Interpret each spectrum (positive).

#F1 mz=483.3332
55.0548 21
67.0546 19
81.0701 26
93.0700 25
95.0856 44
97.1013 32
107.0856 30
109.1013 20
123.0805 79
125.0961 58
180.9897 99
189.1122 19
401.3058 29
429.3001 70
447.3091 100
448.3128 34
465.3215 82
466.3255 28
Best ion formula, uncertain: C27H47O7+. A better scan would help confirm this. Observed at 4.0 min.
Assigned peaks: 55.0548 C4H7+ | 67.0546 C5H7+ | 81.0701 C6H9+ | 93.0700 C7H9+ | 95.0856 C7H11+ | 97.1013 C7H13+ | 107.0856 C8H11+ | 109.1013 C8H13+ | 123.0805 C8H11O+ | 125.0961 C8H13O+ | 189.1122 C9H17O4+ | 401.3058 C26H41O3+ | 429.3001 C27H41O4+ | 447.3091 C27H43O5+ | 465.3215 C27H45O6+

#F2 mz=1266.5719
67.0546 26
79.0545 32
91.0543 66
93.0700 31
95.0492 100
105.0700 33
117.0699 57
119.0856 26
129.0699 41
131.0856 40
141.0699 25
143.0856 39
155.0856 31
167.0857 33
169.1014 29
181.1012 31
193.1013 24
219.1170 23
Low-mass fragments fit 169.1014 C13H13+, 155.0856 C12H11+, 143.0856 C11H11+, 141.0699 C11H9+, 131.0856 C10H11+, 129.0699 C10H9+, 119.0856 C9H11+, 117.0699 C9H9+, 105.0700 C8H9+, 93.0700 C7H9+, 91.0543 C7H7+, 79.0545 C6H7+, 67.0546 C5H7+. Commonly read as 91.0543 (benzyl or tropylium), though other structures fit. Observed at 3.9 min.

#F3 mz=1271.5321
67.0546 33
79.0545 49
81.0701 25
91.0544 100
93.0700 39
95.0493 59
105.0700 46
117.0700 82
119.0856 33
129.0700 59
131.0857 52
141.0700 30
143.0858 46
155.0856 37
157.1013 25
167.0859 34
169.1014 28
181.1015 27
Low-mass fragments fit 169.1014 C13H13+, 157.1013 C12H13+, 155.0856 C12H11+, 143.0858 C11H11+, 141.0700 C11H9+, 131.0857 C10H11+, 129.0700 C10H9+, 119.0856 C9H11+, 117.0700 C9H9+, 105.0700 C8H9+, 93.0700 C7H9+, 91.0544 C7H7+, 81.0701 C6H9+, 79.0545 C6H7+, 67.0546 C5H7+. Commonly read as 91.0544 (benzyl or tropylium), though other structures fit. Observed at 4.0 min.

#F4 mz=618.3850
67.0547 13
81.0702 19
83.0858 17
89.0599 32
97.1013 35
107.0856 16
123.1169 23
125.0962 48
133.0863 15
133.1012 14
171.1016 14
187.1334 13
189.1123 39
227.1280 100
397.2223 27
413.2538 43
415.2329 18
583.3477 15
Best ion formula, uncertain: C31H56NO11+. Observed at 3.9 min.
Assigned peaks: 67.0547 C5H7+ | 81.0702 C6H9+ | 83.0858 C6H11+ | 89.0599 C4H9O2+ | 97.1013 C7H13+ | 107.0856 C8H11+ | 123.1169 C9H15+ | 125.0962 C8H13O+ | 133.0863 C6H13O3+ | 133.1012 C10H13+ | 171.1016 C9H15O3+ | 187.1334 C10H19O3+ | 189.1123 C9H17O4+ | 227.1280 C12H19O4+ | 397.2223 C21H33O7+ | 413.2538 C22H37O7+ | 415.2329 C21H35O8+ | 583.3477 C31H51O10+

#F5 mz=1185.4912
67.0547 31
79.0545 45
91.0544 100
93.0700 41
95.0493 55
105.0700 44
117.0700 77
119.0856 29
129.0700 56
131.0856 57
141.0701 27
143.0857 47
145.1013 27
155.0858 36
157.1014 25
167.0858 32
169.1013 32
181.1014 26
Low-mass fragments fit 169.1013 C13H13+, 157.1014 C12H13+, 155.0858 C12H11+, 145.1013 C11H13+, 143.0857 C11H11+, 141.0701 C11H9+, 131.0856 C10H11+, 129.0700 C10H9+, 119.0856 C9H11+, 117.0700 C9H9+, 105.0700 C8H9+, 93.0700 C7H9+, 91.0544 C7H7+, 79.0545 C6H7+, 67.0547 C5H7+. Commonly read as 91.0544 (benzyl or tropylium), though other structures fit. Observed at 3.9 min.

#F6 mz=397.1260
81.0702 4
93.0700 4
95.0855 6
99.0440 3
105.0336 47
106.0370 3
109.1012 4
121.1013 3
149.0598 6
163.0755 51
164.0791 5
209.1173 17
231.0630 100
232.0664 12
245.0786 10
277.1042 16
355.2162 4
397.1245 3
Best ion formula, uncertain: C20H22NaO7+. A better scan would help confirm this. Observed at 4.0 min.
Assigned peaks: 81.0702 C6H9+ | 95.0855 C7H11+ | 105.0336 C7H5O+ | 149.0598 C9H9O2+ | 163.0755 C10H11O2+ | 209.1173 C12H17O3+ | 231.0630 C11H12NaO4+ | 245.0786 C12H14NaO4+ | 277.1042 C13H18NaO5+ | 397.1245 C20H22NaO7+ (precursor)

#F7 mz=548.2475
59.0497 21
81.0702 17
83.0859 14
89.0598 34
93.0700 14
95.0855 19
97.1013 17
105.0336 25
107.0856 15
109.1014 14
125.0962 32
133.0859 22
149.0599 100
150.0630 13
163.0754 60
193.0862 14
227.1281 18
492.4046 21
Best ion formula, uncertain: C28H38NO10+. Observed at 3.9 min.
Assigned peaks: 59.0497 C3H7O+ | 81.0702 C6H9+ | 83.0859 C6H11+ | 89.0598 C4H9O2+ | 93.0700 C7H9+ | 95.0855 C7H11+ | 97.1013 C7H13+ | 105.0336 C7H5O+ | 107.0856 C8H11+ | 109.1014 C8H13+ | 125.0962 C8H13O+ | 133.0859 C6H13O3+ | 149.0599 C9H9O2+ | 163.0754 C10H11O2+ | 193.0862 C11H13O3+ | 227.1281 C12H19O4+
Chance of each structure for C28H34O10 [M+NH4]+: bis[2-(2-benzoyloxyethoxy)ethyl] hexanedioate, O=C(CCCCC(=O)OCCOCCOC(=O)c1ccccc1)OCCOCCOC(=O)c1ccccc1 0.30 | none of these 0.70

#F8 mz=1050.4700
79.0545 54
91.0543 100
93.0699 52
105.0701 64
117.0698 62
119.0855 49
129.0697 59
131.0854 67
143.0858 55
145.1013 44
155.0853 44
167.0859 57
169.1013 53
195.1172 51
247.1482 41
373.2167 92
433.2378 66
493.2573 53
Low-mass fragments fit 169.1013 C13H13+, 155.0853 C12H11+, 145.1013 C11H13+, 143.0858 C11H11+, 131.0854 C10H11+, 129.0697 C10H9+, 119.0855 C9H11+, 117.0698 C9H9+, 105.0701 C8H9+, 93.0699 C7H9+, 91.0543 C7H7+, 79.0545 C6H7+. Commonly read as 91.0543 (benzyl or tropylium), though other structures fit. Observed at 4.0 min.

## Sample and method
Organism: Homo sapiens
MS platform: Q Exactive
Sample metadata: time: day 6; material: arm skin swab; method: C18 reverse phase, positive ESI, Q Exactive; extract: ethanol-water (9:1)
Tags: SEED, untargeted metabolomics, fecal
